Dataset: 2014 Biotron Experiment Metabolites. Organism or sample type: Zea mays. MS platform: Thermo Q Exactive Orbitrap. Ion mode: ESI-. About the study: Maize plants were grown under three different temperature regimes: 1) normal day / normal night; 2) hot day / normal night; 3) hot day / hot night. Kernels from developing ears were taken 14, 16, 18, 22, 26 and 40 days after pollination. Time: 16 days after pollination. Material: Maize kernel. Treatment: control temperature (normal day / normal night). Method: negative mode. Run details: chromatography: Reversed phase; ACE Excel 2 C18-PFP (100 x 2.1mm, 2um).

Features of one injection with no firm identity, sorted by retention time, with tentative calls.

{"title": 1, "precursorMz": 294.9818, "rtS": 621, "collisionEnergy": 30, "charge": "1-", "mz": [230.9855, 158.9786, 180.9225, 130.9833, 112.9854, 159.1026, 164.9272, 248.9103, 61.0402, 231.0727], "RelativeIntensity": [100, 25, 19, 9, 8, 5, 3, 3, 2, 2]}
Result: Reads as inorganic or metal-containing ion.

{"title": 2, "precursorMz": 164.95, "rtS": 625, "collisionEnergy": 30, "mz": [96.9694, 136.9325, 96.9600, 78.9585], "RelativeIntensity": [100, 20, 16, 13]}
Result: Reads as inorganic or metal-containing ion. The spectrum may be mixed.

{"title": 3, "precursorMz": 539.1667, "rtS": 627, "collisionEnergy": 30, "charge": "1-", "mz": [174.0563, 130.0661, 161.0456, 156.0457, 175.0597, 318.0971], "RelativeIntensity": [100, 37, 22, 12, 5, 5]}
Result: Fragments with one fitting formula: 161.0456 C6H9O5-, 130.0661 C9H8N-. Often a marker: 161.0456 (hexose fragment); isomers are possible.

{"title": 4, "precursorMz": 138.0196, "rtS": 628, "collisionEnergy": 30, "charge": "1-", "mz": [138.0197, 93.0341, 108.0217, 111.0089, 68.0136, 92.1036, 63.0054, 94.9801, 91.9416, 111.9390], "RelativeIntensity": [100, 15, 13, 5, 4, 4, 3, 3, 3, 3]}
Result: Fragments with one fitting formula: 111.0089 C5H3O3-, 68.0136 C3H2NO-.

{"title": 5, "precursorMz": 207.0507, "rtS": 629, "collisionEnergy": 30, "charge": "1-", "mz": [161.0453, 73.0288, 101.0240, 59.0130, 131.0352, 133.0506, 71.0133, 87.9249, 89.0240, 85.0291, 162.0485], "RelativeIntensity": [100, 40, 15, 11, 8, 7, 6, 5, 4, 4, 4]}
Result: Fragments with one fitting formula: 161.0453 C6H9O5-, 133.0506 C5H9O4-, 131.0352 C5H7O4-, 101.0240 C4H5O3-, 71.0133 C3H3O2-. Often a marker: 161.0453 (hexose fragment); isomers are possible.

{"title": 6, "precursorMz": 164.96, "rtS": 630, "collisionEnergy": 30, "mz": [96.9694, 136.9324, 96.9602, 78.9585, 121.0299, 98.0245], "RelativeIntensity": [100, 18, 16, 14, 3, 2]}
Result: Reads as inorganic or metal-containing ion.

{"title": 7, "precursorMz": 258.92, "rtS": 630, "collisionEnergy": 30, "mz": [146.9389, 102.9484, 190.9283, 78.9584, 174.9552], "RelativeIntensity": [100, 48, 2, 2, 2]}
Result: Reads as inorganic or metal-containing ion.

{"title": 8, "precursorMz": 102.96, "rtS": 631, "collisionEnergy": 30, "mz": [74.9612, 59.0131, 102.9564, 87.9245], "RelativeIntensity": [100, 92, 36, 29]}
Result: Reads as inorganic or metal-containing ion.

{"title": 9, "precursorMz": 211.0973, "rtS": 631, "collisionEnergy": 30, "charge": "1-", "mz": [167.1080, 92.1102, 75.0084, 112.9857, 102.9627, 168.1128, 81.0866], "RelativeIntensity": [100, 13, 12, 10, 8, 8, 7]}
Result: Fragments with one fitting formula: 167.1080 C10H15O2-, 75.0084 C2H3O3-.

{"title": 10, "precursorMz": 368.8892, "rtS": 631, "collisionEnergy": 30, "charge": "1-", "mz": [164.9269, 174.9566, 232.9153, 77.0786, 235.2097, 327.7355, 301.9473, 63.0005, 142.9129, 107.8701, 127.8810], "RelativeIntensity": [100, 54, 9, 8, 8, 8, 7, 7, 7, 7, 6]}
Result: Reads as inorganic or metal-containing ion.

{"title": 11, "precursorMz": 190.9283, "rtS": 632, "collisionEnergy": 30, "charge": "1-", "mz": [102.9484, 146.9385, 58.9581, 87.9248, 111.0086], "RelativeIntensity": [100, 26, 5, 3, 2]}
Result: Reads as inorganic or metal-containing ion.

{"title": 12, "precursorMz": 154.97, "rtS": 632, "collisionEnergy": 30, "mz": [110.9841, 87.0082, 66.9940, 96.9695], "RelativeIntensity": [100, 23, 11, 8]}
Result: Reads as inorganic or metal-containing ion.

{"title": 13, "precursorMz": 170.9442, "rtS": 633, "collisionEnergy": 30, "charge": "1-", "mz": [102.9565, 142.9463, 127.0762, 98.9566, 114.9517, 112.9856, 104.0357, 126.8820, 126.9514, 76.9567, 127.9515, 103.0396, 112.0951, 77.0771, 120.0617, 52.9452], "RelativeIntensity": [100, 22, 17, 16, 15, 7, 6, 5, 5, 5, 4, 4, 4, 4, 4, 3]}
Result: Reads as inorganic or metal-containing ion.

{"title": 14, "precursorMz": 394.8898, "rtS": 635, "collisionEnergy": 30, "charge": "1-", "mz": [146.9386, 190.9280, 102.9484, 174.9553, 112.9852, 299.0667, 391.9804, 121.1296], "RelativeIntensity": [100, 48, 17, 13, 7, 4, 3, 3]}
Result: Reads as inorganic or metal-containing ion.

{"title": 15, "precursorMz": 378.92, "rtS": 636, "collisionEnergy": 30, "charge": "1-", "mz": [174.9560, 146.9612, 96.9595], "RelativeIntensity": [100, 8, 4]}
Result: Reads as inorganic or metal-containing ion.

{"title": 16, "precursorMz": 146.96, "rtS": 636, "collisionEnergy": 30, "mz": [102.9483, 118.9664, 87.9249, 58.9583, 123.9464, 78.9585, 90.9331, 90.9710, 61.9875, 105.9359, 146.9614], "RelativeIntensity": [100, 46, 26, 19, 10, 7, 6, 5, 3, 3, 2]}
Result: Reads as inorganic or metal-containing ion. The spectrum may be mixed.
